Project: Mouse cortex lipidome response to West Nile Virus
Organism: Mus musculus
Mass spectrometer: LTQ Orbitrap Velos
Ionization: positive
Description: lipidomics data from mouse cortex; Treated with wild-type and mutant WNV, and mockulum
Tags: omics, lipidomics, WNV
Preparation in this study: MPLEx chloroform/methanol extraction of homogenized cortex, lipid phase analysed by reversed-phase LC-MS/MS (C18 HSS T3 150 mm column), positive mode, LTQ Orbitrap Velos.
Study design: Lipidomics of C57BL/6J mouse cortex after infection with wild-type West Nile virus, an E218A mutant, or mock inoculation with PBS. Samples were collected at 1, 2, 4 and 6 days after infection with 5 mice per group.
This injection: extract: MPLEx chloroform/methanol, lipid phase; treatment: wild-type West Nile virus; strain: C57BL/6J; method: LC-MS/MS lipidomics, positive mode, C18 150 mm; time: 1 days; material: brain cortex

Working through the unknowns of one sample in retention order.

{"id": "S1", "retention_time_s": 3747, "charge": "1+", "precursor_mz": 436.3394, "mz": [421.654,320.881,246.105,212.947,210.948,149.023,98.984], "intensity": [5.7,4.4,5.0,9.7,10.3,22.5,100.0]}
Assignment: Ion formula probably C26H46NO4+. Much of the strong signal is not assigned to this ion.

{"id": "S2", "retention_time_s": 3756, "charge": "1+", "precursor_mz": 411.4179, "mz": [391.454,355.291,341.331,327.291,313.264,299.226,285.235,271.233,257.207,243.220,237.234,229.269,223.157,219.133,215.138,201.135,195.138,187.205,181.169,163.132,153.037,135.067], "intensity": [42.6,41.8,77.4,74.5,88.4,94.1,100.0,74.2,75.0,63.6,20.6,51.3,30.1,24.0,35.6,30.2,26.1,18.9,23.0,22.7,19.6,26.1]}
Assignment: Ion formula probably C27H55O2+. A better scan would help confirm this. Much of the strong signal is not assigned to this ion.

{"id": "S3", "retention_time_s": 3758, "charge": "1+", "precursor_mz": 593.5960, "mz": [593.597,327.336,310.310,309.326], "intensity": [2.2,47.0,100.0,28.4], "annotation": ["C38H77N2O2+ (precursor)","C20H43N2O+","C20H40NO+","C20H41N2+"]}
Assignment: [M+H]+ of C38H76N2O2; probably CCCCCCCCCCCCCCCCCC(=O)NCCNC(=O)CCCCCCCCCCCCCCCCC or a near isomer. (p = 0.75).
Chance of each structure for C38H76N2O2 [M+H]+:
  CCCCCCCCCCCCCCCCCC(=O)NCCNC(=O)CCCCCCCCCCCCCCCCC: 75%
  something else: 25%

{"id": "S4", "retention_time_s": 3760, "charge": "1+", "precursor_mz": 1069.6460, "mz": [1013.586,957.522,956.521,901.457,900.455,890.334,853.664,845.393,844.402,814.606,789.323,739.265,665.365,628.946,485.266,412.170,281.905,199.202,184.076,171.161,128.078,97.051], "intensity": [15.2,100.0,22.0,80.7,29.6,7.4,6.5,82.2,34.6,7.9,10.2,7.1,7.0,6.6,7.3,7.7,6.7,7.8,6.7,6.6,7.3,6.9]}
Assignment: Losses from the precursor: C4H8 to 1013.586. Fragments with one fitting formula: 97.051 C3H5N4+. No confident formula. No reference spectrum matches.

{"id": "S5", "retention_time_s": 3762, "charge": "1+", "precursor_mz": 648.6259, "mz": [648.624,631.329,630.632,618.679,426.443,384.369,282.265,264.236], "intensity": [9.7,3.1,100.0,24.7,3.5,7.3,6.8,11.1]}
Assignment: Ion formula probably C42H82NO3+. A better scan would help confirm this. Much of the strong signal is not assigned to this ion.

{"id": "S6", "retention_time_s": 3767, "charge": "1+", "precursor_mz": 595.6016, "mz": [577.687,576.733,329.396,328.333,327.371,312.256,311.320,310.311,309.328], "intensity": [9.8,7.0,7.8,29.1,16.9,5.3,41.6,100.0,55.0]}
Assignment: Ion formula probably C38H77N2O2+. The selected precursor is its M+2 isotope peak. (p = 0.56)

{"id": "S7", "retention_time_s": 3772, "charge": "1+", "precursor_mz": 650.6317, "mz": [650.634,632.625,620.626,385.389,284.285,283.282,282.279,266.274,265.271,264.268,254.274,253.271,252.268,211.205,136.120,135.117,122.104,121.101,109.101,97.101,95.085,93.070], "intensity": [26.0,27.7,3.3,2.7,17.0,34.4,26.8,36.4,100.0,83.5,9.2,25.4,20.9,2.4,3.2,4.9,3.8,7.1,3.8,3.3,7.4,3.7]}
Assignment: Ion formula probably C42H82NO3+. The selected precursor is its M+2 isotope peak.

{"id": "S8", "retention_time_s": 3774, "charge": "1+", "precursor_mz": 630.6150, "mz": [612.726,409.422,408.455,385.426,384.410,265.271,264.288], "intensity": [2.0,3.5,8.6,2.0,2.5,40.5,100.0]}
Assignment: Ion formula probably C42H80NO2+. A better scan would help confirm this. Much of the strong signal is not assigned to this ion.

{"id": "S9", "retention_time_s": 3783, "charge": "1+", "precursor_mz": 663.4499, "mz": [607.390,551.328,495.264,439.202,95.085], "intensity": [16.3,65.7,100.0,13.7,2.7], "annotation": ["C38H56O4P+ loss of C4H8","C34H48O4P+ loss of C8H16","C30H40O4P+ loss of C12H24","C26H32O4P+",""]}
Assignment: Likely Tris(2,4-di-tert-butylphenyl)phosphate, CC(C)(C)c1ccc(OP(=O)(Oc2ccc(C(C)(C)C)cc2C(C)(C)C)Oc2ccc(C(C)(C)C)cc2C(C)(C)C)c(C(C)(C)C)c1 (C42H63O4P, [M+H]+). (p = 0.80).
Chance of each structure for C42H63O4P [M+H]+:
  Tris(2,4-di-tert-butylphenyl)phosphate, CC(C)(C)c1ccc(OP(=O)(Oc2ccc(C(C)(C)C)cc2C(C)(C)C)Oc2ccc(C(C)(C)C)cc2C(C)(C)C)c(C(C)(C)C)c1: 80%
  tris(3,5-ditert-butylphenyl) phosphate, CC(C)(C)c1cc(OP(=O)(Oc2cc(C(C)(C)C)cc(C(C)(C)C)c2)Oc2cc(C(C)(C)C)cc(C(C)(C)C)c2)cc(C(C)(C)C)c1: 4%
  something else: 16%

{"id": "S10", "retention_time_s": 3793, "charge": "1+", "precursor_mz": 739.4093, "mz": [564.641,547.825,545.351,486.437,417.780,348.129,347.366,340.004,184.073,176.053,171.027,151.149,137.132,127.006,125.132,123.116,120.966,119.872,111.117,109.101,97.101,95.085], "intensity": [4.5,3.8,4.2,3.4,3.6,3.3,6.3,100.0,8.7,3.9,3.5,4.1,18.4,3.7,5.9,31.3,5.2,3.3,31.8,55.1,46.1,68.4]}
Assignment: Fragments with one fitting formula: 137.132 C10H17+, 125.132 C9H17+, 123.116 C9H15+, 111.117 C8H15+, 109.101 C8H13+, 97.101 C7H13+, 95.085 C7H11+. No confident formula. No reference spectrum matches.

{"id": "S11", "retention_time_s": 3794, "charge": "1+", "precursor_mz": 579.5321, "mz": [579.534,267.268,249.257,240.240,239.237,221.226,179.179,165.164,151.148,137.132,125.132,123.117,111.117,110.104,109.101,97.101,96.089,95.086], "intensity": [100.0,10.3,3.8,1.9,18.5,4.0,2.2,3.8,7.0,15.3,5.1,36.8,16.8,2.1,60.4,35.2,3.3,87.0], "annotation": ["C37H71O4+ (precursor)","C18H35O+","C18H33+","","C16H31O+","C16H29+","","C12H21+","C11H19+","C10H17+","C9H17+","C9H15+","C8H15+","","C8H13+","C7H13+","","C7H11+"]}
Assignment: Ion formula probably C37H71O4+.

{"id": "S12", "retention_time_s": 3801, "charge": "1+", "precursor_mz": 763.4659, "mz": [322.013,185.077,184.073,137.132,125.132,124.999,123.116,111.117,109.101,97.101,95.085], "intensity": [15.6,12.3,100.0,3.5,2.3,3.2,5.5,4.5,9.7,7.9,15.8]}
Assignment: Fragments with one fitting formula: 123.116 C9H15+, 109.101 C8H13+, 97.101 C7H13+, 95.085 C7H11+. No confident formula. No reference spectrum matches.

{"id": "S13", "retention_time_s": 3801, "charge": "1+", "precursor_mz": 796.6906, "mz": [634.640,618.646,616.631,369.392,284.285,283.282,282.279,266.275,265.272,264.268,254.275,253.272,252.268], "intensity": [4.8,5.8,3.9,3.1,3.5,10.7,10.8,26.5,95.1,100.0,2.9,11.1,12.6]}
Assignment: Ion formula probably C48H92NO7+. The selected precursor is its M+2 isotope peak.

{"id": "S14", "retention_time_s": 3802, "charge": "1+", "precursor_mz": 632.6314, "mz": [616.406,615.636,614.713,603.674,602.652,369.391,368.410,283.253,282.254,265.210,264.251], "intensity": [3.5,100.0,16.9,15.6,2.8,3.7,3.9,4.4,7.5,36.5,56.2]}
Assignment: Composition C42H82NO2+; not identified further. A better scan would help confirm this. Much of the strong signal is not assigned to this ion.

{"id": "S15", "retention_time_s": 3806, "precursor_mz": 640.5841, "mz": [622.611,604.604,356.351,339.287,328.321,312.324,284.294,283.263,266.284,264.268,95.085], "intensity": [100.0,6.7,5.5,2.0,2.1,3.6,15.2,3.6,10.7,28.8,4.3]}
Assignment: Composition C39H78NO5+; not identified further. Much of the strong signal is not assigned to this ion.

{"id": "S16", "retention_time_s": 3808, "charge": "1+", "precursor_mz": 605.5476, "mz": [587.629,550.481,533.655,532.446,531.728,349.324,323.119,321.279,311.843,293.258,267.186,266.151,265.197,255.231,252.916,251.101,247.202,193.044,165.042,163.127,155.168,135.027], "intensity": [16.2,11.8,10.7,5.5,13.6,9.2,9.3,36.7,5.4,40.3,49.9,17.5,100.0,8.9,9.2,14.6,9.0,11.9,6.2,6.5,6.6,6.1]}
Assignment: Ion formula probably C39H73O4+. A better scan would help confirm this.

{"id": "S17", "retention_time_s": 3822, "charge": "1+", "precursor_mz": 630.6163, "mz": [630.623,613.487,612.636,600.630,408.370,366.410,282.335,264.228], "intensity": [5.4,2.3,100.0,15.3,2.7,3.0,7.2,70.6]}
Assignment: Composition C42H80NO2+; not identified further. A better scan would help confirm this. Much of the strong signal is not assigned to this ion.

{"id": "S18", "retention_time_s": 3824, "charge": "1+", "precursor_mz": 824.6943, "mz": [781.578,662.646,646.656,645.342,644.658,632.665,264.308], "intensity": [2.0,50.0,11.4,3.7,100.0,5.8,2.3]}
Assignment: Composition C49H94NO8+; not identified further. A better scan would help confirm this.

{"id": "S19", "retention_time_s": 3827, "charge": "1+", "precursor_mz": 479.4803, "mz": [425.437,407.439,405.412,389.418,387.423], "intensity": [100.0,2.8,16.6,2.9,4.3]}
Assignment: Ion formula probably C32H63O2+. A better scan would help confirm this.

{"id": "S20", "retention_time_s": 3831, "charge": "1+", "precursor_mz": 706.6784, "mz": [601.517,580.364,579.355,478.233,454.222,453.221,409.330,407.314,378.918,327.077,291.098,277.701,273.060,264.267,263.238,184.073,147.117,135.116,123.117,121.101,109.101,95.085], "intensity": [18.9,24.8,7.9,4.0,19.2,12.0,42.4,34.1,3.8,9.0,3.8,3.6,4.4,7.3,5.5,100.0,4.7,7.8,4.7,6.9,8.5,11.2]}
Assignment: Fragments with one fitting formula: 135.116 C10H15+, 121.101 C9H13+, 109.101 C8H13+, 95.085 C7H11+. No confident formula. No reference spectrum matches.

{"id": "S21", "retention_time_s": 3834, "charge": "1+", "precursor_mz": 986.7525, "mz": [602.490,584.479,522.522,504.513,486.502,385.273,364.260,282.278,279.267,135.116,131.085,121.101,119.085,109.101,107.085,105.070,97.065,95.085,93.070,91.054], "intensity": [100.0,4.6,3.1,87.1,2.2,14.4,2.5,46.0,10.8,2.8,3.2,4.1,2.6,3.0,3.2,2.9,3.0,4.9,4.3,3.7], "annotation": ["","C34H67NO4P+","","C34H66NO+","","C25H37O3+","","C18H36NO+","C19H35O+","","","C9H13+","","","","","","C7H11+","C7H9+",""]}
Assignment: Ion formula probably C59H105NO8P+. (p = 0.59).
Chance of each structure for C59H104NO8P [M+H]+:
  CCC=CCC=CCC=CCC=CCC=CCC=CCCC(=O)OC(COC=CCCCCCCCCCCCCCC)COP(=O)(O)OCCNC(=O)CCCCCCCCCCCCCCC: 41%
  something else: 59%

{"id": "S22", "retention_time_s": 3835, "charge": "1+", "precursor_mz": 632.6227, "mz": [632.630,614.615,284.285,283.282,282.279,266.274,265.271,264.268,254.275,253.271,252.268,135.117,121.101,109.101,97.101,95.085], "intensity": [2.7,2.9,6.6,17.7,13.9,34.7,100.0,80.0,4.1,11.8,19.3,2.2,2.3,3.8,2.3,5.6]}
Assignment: Ion formula probably C42H80NO2+. The selected precursor is its M+2 isotope peak.
